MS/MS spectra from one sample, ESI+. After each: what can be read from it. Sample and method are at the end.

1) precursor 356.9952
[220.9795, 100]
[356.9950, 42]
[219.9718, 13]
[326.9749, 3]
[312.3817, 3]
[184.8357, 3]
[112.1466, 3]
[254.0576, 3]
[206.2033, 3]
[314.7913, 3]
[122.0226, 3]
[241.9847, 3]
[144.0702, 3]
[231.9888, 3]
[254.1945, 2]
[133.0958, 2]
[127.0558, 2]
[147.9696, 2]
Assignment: Candidate ion formulas, none certain: C11H9N4O6S2+ (47% of fragment height).

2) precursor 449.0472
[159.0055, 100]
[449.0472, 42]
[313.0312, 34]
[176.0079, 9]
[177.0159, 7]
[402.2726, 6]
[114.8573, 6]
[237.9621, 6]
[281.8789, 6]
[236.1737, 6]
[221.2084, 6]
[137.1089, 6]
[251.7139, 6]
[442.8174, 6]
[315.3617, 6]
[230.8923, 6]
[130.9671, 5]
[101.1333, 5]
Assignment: Candidate ion formulas, none certain: C16H18O13P+ (40% of fragment height).

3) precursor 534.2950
[534.2942, 100] C24H50KNO7P+ (precursor)
[104.1076, 72] C5H14NO+
[475.2207, 41] C21H41KO7P+ (C3H9N lost)
[118.9191, 5]
[508.5972, 5]
[301.9106, 5]
[318.7408, 5]
[414.8551, 5]
[516.7015, 5]
[244.0240, 5]
[237.8007, 5]
[451.0620, 5]
[493.3767, 5]
[381.7479, 5]
[518.1903, 5]
[482.9665, 5]
[234.8165, 5]
[362.7049, 4]
Assignment: Tentatively the lipid LPC 16:0 (C24H50NO7P, [M+K]+). Confidence 0.52.

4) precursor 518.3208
[518.3203, 100] C24H50NNaO7P+ (precursor)
[104.1076, 86] C5H14NO+
[459.2471, 84] C21H41NaO7P+ (C3H9N lost)
[146.9821, 16] C2H5NaO4P+
[458.2343, 5]
[393.9218, 4]
[506.8355, 3]
[312.2607, 3]
[184.0732, 3]
[105.1110, 3]
[293.2387, 3]
[337.2259, 3]
[340.9107, 3]
[368.3673, 3]
[329.2624, 3]
[117.9845, 3]
[426.7058, 3]
[377.3995, 3]
Assignment: Tentatively the lipid LPC 16:0 (C24H50NO7P, [M+Na]+). Confidence 0.69.

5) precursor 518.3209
[104.1077, 100] C5H14NO+
[459.2471, 100] C21H41NaO7P+ (C3H9N lost)
[518.3205, 99] C24H50NNaO7P+ (precursor)
[146.9821, 16] C2H5NaO4P+
[458.2350, 9]
[313.2732, 7] C19H37O3+
[460.2506, 3]
[105.1110, 3]
[457.2318, 3]
[468.7965, 2]
[502.2945, 2]
Assignment: Likely the lipid LPC 16:0 (C24H50NO7P, [M+Na]+). Confidence 0.71.

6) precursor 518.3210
[104.1076, 100] C5H14NO+
[459.2470, 94] C21H41NaO7P+ (C3H9N lost)
[518.3203, 55] C24H50NNaO7P+ (precursor)
[146.9821, 25] C2H5NaO4P+
[313.2732, 9] C19H37O3+
[458.2346, 6]
[202.9348, 5]
[433.9661, 5]
[398.2343, 5]
[262.0347, 5]
[491.8423, 5]
[374.7119, 5]
[143.8434, 5]
[430.9345, 4]
[114.0068, 4]
[426.6882, 4]
[434.9464, 4]
[349.3729, 4]
Assignment: Tentatively the lipid LPC 16:0 (C24H50NO7P, [M+Na]+). Confidence 0.69.

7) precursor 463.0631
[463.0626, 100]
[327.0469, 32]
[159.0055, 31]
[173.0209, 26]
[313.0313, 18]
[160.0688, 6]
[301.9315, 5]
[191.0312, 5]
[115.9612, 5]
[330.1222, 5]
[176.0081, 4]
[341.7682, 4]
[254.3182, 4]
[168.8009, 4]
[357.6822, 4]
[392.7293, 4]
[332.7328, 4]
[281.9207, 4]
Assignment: Candidate ion formulas, none certain: C19H20KO11+ (50% of fragment height).

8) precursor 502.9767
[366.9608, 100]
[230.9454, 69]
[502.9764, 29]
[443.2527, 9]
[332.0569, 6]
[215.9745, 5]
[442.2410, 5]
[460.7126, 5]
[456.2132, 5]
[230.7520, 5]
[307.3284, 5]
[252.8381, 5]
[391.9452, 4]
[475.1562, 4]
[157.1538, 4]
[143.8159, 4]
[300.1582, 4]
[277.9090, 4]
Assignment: Likely inorganic or metal-containing ion. Confidence 0.80.

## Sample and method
Source: Bathymodiolus puteoserpentis
Study design: On-tissue MALDI imaging MS/MS of cryosections from the deep-sea mussel Bathymodiolus puteoserpentis and its intracellular symbiotic bacteria. The assay supports annotation of host and symbiont metabolites within the metaFISH spatial metabolomics pipeline. No treatment groups are compared.
Method: AP-MALDI imaging, DHB matrix, positive mode
Title: MetaboLights MTBLS805 - GNPS Spatial metabolomics of in situ, host-microbe interactions (On-tissue MALDI imaging MS/MS assay)
